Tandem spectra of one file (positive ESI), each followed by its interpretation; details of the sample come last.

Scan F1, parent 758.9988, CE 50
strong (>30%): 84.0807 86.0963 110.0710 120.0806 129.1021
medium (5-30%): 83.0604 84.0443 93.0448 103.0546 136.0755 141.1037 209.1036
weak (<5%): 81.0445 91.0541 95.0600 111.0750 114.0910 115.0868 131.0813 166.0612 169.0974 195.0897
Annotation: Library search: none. No formula scored well. Low-mass fragments fit 136.0755 C8H10NO+, 129.1021 C6H13N2O+, 120.0806 C8H10N+, 110.0710 C5H8N3+, 93.0448 C5H5N2+, 86.0963 C5H12N+, 84.0807 C5H10N+, 84.0443 C4H6NO+, 83.0604 C4H7N2+. The spectrum may be mixed. Observed at 16.1 min.

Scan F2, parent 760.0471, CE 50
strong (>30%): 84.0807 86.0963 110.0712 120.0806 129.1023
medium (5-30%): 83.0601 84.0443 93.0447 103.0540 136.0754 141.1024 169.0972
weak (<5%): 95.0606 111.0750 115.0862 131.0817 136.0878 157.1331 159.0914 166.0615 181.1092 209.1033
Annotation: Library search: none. No formula scored well. Low-mass fragments fit 169.0972 C8H13N2O2+, 141.1024 C7H13N2O+, 136.0754 C8H10NO+, 129.1023 C6H13N2O+, 120.0806 C8H10N+, 110.0712 C5H8N3+, 103.0540 C8H7+, 93.0447 C5H5N2+, 86.0963 C5H12N+, 84.0807 C5H10N+, 84.0443 C4H6NO+, 83.0601 C4H7N2+. The spectrum may be mixed. Observed at 16.2 min.

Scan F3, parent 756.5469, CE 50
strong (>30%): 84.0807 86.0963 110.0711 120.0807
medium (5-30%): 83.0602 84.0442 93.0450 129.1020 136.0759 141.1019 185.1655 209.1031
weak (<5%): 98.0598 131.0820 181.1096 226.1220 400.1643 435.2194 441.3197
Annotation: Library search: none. No formula scored well. Low-mass fragments fit 141.1019 C7H13N2O+, 136.0759 C8H10NO+, 129.1020 C6H13N2O+, 120.0807 C8H10N+, 110.0711 C5H8N3+, 93.0450 C5H5N2+, 86.0963 C5H12N+, 84.0807 C5H10N+, 84.0442 C4H6NO+, 83.0602 C4H7N2+. The spectrum may be mixed. Observed at 16.2 min.

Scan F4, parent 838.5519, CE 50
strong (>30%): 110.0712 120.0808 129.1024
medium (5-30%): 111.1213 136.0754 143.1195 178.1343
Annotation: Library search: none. No formula scored well. Low-mass fragments fit 136.0754 C8H10NO+, 129.1024 C6H13N2O+, 120.0808 C8H10N+, 110.0712 C5H8N3+. Observed at 16.2 min.

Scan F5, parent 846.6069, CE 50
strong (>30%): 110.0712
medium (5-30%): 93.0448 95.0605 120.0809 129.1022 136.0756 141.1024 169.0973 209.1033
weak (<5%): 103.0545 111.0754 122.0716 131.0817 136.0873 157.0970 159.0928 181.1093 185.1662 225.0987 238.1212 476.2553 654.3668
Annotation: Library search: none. No formula scored well. Low-mass fragments fit 169.0973 C8H13N2O2+, 141.1024 C7H13N2O+, 136.0756 C8H10NO+, 129.1022 C6H13N2O+, 120.0809 C8H10N+, 110.0712 C5H8N3+, 95.0605 C5H7N2+, 93.0448 C5H5N2+. The spectrum may be mixed. Observed at 16.2 min.

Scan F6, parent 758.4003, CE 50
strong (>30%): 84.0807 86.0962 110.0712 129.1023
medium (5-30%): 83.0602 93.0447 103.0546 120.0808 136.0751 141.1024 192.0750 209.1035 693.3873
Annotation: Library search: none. No formula scored well. Low-mass fragments fit 141.1024 C7H13N2O+, 136.0751 C8H10NO+, 129.1023 C6H13N2O+, 120.0808 C8H10N+, 110.0712 C5H8N3+, 93.0447 C5H5N2+, 86.0962 C5H12N+, 84.0807 C5H10N+, 83.0602 C4H7N2+. The spectrum may be mixed. Observed at 16.2 min.

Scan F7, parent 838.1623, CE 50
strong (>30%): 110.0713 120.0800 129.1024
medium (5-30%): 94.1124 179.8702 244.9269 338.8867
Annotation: Tentative composition C25H43N7O17P3S+. A better scan would help confirm this. The spectrum may be mixed. Observed at 16.2 min.
Peak assignments: 110.0713 = C5H8N3+ | 120.0800 = C8H10N+ | 129.1024 = C6H13N2O+

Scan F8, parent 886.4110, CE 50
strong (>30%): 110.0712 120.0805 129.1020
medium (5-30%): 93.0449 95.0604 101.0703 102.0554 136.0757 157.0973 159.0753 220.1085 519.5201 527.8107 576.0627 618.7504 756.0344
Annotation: Tentative composition C44H56N9O11+. The spectrum may be mixed. Observed at 16.2 min.
Peak assignments: 93.0449 = C5H5N2+ | 95.0604 = C5H7N2+ | 101.0703 = C4H9N2O+ | 102.0554 = C4H8NO2+ | 110.0712 = C5H8N3+ | 120.0805 = C8H10N+ | 129.1020 = C6H13N2O+ | 136.0757 = C8H10NO+ | 157.0973 = C7H13N2O2+ | 220.1085 = C11H14N3O2+

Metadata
Sample origin: Homo sapiens (uninfected)
MS platform: Thermo Orbitrap Exploris 240
Run details: health: uninfected; material: red blood cells; dose: 41 µM; time: 8 h; chromatography: HILIC; Atlantis Premier BEH Z-HILIC (100 x 2.1mm, 1.7um)
Dataset: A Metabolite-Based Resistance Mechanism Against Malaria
